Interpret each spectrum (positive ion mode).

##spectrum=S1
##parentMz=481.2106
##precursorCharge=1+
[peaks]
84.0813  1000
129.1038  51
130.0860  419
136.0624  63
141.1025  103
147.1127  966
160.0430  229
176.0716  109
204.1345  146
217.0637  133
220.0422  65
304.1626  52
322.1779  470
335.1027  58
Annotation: Tentatively penicilloyl polylysine, CC1(C)SC(C(NC(=O)Cc2ccccc2)C(=O)NCCCCC(N)C(=O)O)NC1C(=O)O or a related isomer (C22H32N4O6S, [M+H]+). Class: Carboxylic acids and derivatives. (p = 0.52). Observed at 543 s. Energy setting: 30.
Peak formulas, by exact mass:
335.1027: C11H19N4O6S+
322.1779: C16H24N3O4+
204.1345: C8H18N3O3+
176.0716: C10H10NO2+
160.0430: C6H10NO2S+
147.1127: C6H15N2O2+
141.1025: C7H13N2O+
130.0860: C6H12NO2+
84.0813: C5H10N+
Structure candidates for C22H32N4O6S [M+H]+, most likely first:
penicilloyl polylysine, CC1(C)SC(C(NC(=O)Cc2ccccc2)C(=O)NCCCCC(N)C(=O)O)NC1C(=O)O 35%
other 65%

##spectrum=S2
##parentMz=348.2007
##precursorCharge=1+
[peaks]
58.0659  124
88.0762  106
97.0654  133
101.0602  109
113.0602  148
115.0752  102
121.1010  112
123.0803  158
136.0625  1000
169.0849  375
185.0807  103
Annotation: Ion formula probably C16H30NO7+. This spectrum alone may not be enough to confirm it. Observed at 543 s. Energy setting: 30.

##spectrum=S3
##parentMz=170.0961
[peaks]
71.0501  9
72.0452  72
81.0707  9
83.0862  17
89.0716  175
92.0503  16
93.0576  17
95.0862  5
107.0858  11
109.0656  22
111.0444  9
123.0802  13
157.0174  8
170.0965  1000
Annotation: Composition C12H12N+; not identified further. Observed at 544 s. Energy setting: 30.

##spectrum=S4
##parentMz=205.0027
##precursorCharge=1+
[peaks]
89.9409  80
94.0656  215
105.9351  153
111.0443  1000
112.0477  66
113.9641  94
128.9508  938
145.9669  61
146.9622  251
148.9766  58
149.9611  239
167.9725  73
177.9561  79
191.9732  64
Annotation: Reads as inorganic or metal-containing ion. (p = 0.80). Observed at 545 s. Energy setting: 30.

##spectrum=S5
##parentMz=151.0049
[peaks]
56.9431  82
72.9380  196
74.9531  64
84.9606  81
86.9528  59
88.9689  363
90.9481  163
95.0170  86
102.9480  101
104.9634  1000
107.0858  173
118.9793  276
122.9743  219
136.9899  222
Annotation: Reads as inorganic or metal-containing ion. (p = 0.80). Observed at 545 s. Energy setting: 30.

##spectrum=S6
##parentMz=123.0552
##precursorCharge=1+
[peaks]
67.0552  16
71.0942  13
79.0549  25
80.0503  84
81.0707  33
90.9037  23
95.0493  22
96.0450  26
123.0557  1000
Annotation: Likely Nicotinamide, NC(=O)c1cccnc1 or a close isomer (C6H6N2O, [M+H]+). Class: Pyridines and derivatives. (p = 0.72). Observed at 545 s. Energy setting: 30.
Peak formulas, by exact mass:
123.0557: precursor
96.0450: C5H6NO+ loss of HCN
80.0503: C5H6N+ loss of HNCO
67.0552: C5H7+ loss of CN2O
Structure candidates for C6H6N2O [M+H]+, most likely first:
Nicotinamide, NC(=O)c1cccnc1 44%
Isonicotinamide, NC(=O)c1ccncc1 5%
other 51%

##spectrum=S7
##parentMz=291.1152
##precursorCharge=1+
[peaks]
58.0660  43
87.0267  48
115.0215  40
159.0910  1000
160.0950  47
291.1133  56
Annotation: Ion formula probably C15H19N2O2S+. This ion alone may not settle the call. Observed at 546 s. Energy setting: 30.

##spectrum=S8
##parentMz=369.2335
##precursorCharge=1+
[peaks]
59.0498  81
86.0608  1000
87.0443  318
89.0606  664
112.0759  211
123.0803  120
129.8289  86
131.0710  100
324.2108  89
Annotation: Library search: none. No confident formula. By mass alone: 131.0710 C6H11O3+, 112.0759 C6H10NO+, 89.0606 C4H9O2+, 87.0443 C4H7O2+, 86.0608 C4H8NO+, 59.0498 C3H7O+. Often a marker: 89.0606 (polyethylene glycol unit); isomers are possible. Observed at 546 s. Energy setting: 30.

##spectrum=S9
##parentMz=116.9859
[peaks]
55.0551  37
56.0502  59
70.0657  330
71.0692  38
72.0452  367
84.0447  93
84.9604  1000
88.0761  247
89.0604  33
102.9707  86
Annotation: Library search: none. No confident formula. Neutral losses: CH4O to 84.9604. Observed at 546 s. Energy setting: 30.

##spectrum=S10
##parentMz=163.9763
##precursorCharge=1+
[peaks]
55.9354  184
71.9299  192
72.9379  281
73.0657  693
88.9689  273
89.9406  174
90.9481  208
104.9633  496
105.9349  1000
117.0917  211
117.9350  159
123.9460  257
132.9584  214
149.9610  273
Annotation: Reads as inorganic or metal-containing ion. (p = 0.80). Observed at 547 s. Energy setting: 30.

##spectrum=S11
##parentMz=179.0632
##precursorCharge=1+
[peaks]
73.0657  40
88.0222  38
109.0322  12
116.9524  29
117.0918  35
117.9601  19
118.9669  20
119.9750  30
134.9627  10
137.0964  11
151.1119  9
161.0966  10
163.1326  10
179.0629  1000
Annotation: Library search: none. No confident formula. By mass alone: 117.0918 C6H13O2+. Observed at 547 s. Energy setting: 30.

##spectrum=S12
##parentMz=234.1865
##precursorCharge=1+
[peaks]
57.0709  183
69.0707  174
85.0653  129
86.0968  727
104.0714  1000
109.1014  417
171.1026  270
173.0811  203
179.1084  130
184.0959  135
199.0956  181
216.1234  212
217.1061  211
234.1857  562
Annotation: Ion formula probably C15H24NO+. Observed at 547 s. Energy setting: 30.

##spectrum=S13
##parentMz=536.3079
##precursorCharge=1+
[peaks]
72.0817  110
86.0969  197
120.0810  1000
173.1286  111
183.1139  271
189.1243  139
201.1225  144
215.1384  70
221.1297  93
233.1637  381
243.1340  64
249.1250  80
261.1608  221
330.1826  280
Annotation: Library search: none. No confident formula. By mass alone: 120.0810 C8H10N+, 86.0969 C5H12N+. Often a marker: 120.0810 (phenylalanine immonium), 86.0969 (leucine or isoleucine immonium); isomers are possible. Observed at 548 s. Energy setting: 30.

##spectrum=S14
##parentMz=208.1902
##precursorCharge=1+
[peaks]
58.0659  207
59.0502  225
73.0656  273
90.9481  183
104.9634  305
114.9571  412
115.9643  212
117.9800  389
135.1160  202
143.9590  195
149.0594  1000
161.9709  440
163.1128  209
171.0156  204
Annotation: Ion formula probably C10H26NO3+. This ion alone may not settle the call. Much of the strong signal is not assigned to this ion. Observed at 548 s. Energy setting: 30.

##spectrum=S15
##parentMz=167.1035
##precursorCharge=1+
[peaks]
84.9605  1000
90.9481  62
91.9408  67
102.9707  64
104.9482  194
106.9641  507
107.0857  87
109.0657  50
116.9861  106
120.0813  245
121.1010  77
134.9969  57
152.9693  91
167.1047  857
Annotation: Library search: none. No confident formula. Observed at 548 s. Energy setting: 30.

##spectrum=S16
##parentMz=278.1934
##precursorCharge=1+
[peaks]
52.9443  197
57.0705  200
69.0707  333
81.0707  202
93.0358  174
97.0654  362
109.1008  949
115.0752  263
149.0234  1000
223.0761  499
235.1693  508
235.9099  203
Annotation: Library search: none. No confident formula. By mass alone: 81.0707 C6H9+, 69.0707 C5H9+, 57.0705 C4H9+. Observed at 549 s. Energy setting: 30.

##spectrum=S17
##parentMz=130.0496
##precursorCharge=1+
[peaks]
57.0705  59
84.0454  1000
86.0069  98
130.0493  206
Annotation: Composition C5H8NO3+; not identified further. (p = 1.00). Observed at 549 s. Energy setting: 30.
Peak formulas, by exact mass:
130.0493: precursor
84.0454: C4H6NO+ loss of CH2O2
Structure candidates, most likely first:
glutamic acid, NC(CCC(=O)O)C(=O)O as [M+H-H2O]+ 30%
Pyroglutamic acid, O=C1CCC(C(=O)O)N1 as [M+H]+ 5%
other 65%

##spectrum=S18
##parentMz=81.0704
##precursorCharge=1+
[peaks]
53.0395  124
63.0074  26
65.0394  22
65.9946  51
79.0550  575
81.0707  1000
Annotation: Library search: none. No confident formula. Neutral losses: C2H4 to 53.0395. By mass alone: 79.0550 C6H7+. Observed at 549 s. Energy setting: 30.

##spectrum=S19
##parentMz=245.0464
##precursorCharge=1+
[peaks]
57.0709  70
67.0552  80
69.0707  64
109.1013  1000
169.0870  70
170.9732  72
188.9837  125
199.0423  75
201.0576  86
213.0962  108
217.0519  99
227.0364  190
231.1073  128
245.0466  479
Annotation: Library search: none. No confident formula. Neutral losses: H2O to 227.0364. By mass alone: 109.1013 C8H13+. Observed at 549 s. Energy setting: 30.

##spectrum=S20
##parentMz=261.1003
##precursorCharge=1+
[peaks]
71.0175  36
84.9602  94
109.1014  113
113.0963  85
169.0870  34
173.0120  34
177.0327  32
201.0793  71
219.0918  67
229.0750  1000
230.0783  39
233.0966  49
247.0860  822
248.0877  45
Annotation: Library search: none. No confident formula. Neutral losses: CH4O to 229.0750. By mass alone: 113.0963 C7H13O+, 109.1014 C8H13+. Observed at 549 s. Energy setting: 30.

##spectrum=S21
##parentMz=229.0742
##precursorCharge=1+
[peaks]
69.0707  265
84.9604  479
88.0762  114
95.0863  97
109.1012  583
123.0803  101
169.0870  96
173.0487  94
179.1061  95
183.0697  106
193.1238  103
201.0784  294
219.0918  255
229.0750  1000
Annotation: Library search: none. No confident formula. Neutral losses: CH2O2 to 183.0697. By mass alone: 109.1012 C8H13+, 95.0863 C7H11+, 88.0762 C4H10NO+, 69.0707 C5H9+. Observed at 550 s. Energy setting: 30.

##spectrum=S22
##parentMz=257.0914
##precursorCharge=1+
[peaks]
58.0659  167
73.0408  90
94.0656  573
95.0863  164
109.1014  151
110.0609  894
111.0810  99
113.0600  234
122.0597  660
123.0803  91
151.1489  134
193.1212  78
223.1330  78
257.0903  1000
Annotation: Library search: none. No confident formula. By mass alone: 113.0600 C6H9O2+, 111.0810 C7H11O+, 110.0609 C6H8NO+, 109.1014 C8H13+, 95.0863 C7H11+, 94.0656 C6H8N+, 58.0659 C3H8N+. Observed at 550 s. Energy setting: 30.

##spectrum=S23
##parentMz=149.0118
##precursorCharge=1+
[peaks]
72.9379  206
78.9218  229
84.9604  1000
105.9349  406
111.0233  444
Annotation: Reads as inorganic or metal-containing ion. (p = 0.80). Observed at 550 s. Energy setting: 30.

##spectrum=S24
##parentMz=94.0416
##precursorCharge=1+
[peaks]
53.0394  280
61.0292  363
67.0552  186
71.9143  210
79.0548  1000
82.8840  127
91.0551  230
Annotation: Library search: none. No confident formula. Observed at 550 s. Energy setting: 30.

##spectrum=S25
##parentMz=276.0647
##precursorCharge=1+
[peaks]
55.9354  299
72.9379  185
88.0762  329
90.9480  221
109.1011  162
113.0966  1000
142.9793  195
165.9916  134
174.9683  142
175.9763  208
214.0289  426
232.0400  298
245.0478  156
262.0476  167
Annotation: Reads as iron adduct ion (FeC10H20O5+). (p = 0.88). Observed at 550 s. Energy setting: 30.

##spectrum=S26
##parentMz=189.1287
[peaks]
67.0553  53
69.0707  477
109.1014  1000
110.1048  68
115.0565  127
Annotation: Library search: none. No confident formula. By mass alone: 109.1014 C8H13+, 69.0707 C5H9+. Observed at 551 s. Energy setting: 30.

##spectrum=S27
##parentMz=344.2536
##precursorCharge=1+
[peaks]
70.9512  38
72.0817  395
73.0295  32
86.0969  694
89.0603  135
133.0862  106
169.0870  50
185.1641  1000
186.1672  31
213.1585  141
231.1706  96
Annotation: Composition C17H34N3O4+; not identified further. Class: Polypeptides. (p = 1.00). Observed at 552 s. Energy setting: 30.
Peak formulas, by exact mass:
231.1706: C11H23N2O3+
169.0870: C9H13O3+
86.0969: C5H12N+
72.0817: C4H10N+

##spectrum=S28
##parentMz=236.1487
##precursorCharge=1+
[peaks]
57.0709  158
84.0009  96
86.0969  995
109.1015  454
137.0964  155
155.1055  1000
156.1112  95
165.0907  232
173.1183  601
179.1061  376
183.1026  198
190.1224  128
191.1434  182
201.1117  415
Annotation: Ion formula probably C10H22NO5+. (p = 0.83). Observed at 552 s. Energy setting: 30.
Peak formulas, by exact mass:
183.1026: C10H15O3+ loss of 2 H2O + NH3
173.1183: C9H17O3+ loss of CH5NO2
165.0907: C10H13O2+ loss of H9NO3
137.0964: C9H13O+ loss of CH9NO4
109.1015: C8H13+
86.0969: C5H12N+
57.0709: C4H9+
Structure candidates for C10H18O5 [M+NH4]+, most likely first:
2-Hydroxydecanedioic acid, O=C(O)CCCCCCCC(O)C(=O)O 30%
other 70%

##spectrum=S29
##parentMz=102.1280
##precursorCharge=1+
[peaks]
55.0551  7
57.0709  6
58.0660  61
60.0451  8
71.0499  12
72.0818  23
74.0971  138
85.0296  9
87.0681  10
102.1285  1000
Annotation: Tentatively Triethylamine, CCN(CC)CC (C6H15N, [M+H]+). Class: Organonitrogen compounds. (p = 0.54). Observed at 552 s. Energy setting: 30.
Peak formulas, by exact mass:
102.1285: precursor
74.0971: C4H12N+ loss of C2H4
72.0818: C4H10N+ loss of C2H6
58.0660: C3H8N+ loss of C3H8
57.0709: C4H9+ loss of C2H7N
55.0551: C4H7+ loss of C2H9N
Structure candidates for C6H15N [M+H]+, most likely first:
Triethylamine, CCN(CC)CC 54%
other 46%

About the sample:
Species: Homo sapiens
Acquired on: Agilent 6545 QTOF
Run details: strain: MDA-MB-231; genotype: control (empty vector); extract: 80% methanol; material: breast cancer cells; chromatography: Reversed phase; Agilent InfityLab Poroshell 120 SB-C18 (100 x 2.1mm, 2.7um)
Dataset: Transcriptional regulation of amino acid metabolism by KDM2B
